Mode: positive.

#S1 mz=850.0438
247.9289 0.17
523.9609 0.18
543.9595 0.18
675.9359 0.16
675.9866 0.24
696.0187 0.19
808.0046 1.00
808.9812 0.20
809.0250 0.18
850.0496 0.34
Mass differences fit C3H6 to 808.0046. Observed at 6.1 min.

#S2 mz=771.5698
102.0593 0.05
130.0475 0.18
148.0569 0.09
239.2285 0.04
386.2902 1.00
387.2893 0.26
Likely formula C21H39NO5 ([2M+H]+, ion C42H79N2O10+). Another ion of the same compound would help confirm this. Observed at 6.5 min.
Annotated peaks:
- 386.2902 C21H40NO5+

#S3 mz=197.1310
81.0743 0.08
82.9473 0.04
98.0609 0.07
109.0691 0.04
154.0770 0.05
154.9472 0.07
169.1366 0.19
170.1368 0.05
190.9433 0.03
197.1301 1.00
Tentative composition C15H17+. May be an in-source fragment. Observed at 6.5 min.

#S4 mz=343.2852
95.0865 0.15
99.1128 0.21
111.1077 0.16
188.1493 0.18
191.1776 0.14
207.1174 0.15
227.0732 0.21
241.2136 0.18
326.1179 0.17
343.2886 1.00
Low-mass fragments fit 95.0865 C7H11+. Observed at 6.8 min.

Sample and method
Organism or sample type: Staphylococcus epidermidis
Acquired on: maXis
Material: bacterial culture supernatant extract
Medium: Tryptic Soy Broth
Extract: methanol
Setting: healthy human skin isolate
Title: Staphylococcus healthy skin isolates
